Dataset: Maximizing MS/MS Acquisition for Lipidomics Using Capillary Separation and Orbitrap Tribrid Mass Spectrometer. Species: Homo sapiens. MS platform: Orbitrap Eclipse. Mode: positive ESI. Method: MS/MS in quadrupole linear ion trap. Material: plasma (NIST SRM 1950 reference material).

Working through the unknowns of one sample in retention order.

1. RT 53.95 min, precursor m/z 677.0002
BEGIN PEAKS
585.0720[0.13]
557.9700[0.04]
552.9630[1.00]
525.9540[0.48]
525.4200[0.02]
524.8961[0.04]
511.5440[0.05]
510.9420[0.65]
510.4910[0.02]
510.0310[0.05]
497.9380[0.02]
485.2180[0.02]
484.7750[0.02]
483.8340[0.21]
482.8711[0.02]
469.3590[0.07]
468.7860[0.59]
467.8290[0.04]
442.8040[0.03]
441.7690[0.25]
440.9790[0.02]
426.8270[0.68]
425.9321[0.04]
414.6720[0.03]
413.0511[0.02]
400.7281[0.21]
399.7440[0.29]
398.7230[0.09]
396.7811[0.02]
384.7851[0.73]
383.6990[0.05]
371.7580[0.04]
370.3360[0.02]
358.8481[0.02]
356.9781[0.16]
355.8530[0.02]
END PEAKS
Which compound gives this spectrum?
Reads as inorganic or metal-containing ion. (p = 0.65)

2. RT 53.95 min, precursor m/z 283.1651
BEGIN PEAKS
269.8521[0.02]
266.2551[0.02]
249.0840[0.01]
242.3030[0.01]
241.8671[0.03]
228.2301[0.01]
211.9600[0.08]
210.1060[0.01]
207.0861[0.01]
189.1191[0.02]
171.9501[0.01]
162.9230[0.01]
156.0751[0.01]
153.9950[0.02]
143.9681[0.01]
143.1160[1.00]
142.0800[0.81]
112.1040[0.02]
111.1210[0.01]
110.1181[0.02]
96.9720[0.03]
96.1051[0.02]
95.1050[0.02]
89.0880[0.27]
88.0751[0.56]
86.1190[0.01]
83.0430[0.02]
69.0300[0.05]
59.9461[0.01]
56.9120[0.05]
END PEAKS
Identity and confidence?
Ion formula probably C14H23N2O4+. A better scan would help confirm this. Much of the strong signal is not assigned to this ion.

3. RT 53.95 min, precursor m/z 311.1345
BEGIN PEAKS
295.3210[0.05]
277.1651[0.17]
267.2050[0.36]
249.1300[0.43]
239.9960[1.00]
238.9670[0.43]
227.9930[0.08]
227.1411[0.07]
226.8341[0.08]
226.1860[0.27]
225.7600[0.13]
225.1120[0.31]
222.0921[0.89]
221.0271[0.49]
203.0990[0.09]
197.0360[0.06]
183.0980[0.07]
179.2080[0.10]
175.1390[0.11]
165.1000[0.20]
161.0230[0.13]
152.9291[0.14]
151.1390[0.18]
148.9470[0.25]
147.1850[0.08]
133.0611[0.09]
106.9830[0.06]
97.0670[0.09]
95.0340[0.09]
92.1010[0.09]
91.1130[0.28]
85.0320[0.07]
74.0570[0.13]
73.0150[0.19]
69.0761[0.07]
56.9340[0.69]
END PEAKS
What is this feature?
Reads as siloxane background ion. A better scan would help confirm this. (p = 0.93)

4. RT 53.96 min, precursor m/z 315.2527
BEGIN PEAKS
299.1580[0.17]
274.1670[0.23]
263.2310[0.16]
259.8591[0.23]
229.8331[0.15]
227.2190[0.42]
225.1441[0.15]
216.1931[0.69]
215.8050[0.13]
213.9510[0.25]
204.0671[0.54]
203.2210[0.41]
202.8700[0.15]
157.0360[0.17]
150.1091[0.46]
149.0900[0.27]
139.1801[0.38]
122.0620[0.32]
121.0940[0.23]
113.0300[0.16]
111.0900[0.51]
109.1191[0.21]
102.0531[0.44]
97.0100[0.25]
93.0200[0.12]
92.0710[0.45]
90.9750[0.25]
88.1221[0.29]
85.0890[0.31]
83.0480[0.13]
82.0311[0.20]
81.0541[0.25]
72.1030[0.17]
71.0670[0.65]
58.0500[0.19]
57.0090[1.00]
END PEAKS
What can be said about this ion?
Ion formula probably C18H35O4+. A better scan would help confirm this. Much of the strong signal is not assigned to this ion.

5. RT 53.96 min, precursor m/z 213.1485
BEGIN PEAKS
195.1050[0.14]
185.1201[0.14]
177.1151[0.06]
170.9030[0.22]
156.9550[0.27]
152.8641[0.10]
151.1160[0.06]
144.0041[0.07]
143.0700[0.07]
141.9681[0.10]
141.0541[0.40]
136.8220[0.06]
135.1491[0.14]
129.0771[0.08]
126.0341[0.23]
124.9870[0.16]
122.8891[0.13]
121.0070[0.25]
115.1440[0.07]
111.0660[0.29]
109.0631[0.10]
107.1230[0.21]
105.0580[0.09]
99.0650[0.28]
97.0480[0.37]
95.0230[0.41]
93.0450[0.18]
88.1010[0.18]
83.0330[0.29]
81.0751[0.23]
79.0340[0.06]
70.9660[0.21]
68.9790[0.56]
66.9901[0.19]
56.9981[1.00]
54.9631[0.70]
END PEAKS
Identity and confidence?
Ion formula probably C12H21O3+. Much of the strong signal is not assigned to this ion.

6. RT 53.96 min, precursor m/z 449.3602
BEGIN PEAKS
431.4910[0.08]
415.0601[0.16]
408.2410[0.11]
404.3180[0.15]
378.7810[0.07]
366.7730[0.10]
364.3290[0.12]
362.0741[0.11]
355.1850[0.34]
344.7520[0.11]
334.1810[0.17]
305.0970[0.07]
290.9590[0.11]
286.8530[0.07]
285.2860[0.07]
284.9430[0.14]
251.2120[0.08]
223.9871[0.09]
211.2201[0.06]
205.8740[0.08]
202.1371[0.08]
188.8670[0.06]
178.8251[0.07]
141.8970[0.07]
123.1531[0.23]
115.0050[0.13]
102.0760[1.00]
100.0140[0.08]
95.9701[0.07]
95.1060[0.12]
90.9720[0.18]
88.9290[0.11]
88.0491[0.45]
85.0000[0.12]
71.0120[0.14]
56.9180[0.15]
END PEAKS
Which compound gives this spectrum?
Ion formula probably C26H50NaO4+. This ion alone may not settle the call. Much of the strong signal is not assigned to this ion.

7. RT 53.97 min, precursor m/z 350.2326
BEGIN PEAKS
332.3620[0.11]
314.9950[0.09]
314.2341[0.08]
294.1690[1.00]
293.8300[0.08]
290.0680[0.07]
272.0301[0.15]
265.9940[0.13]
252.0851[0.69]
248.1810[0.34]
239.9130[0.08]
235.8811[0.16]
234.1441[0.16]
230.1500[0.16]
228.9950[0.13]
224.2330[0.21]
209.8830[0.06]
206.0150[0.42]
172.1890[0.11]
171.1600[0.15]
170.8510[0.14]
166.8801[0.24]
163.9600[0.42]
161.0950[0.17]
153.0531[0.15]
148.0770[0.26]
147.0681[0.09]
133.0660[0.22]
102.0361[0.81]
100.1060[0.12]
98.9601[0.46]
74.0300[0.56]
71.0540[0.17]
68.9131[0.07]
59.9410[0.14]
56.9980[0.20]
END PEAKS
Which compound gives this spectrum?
Main product ions: 294.1690 C16H24NO4+, 161.0950 C11H13O+. Ion formula probably C20H32NO4+. Much of the strong signal is not assigned to this ion.

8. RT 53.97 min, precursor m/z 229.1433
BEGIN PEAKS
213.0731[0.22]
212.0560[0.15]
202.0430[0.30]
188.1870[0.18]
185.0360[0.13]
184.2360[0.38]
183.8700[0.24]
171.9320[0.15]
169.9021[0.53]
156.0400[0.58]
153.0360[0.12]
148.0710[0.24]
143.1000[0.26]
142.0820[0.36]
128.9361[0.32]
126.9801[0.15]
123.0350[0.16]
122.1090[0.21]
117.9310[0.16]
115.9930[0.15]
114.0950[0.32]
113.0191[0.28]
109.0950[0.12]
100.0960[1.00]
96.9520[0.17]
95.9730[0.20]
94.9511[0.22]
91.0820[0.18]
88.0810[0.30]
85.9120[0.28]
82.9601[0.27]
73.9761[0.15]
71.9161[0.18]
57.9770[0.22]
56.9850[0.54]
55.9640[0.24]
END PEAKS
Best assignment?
Ion formula probably C12H21O4+. This ion alone may not settle the call. Much of the strong signal is not assigned to this ion.
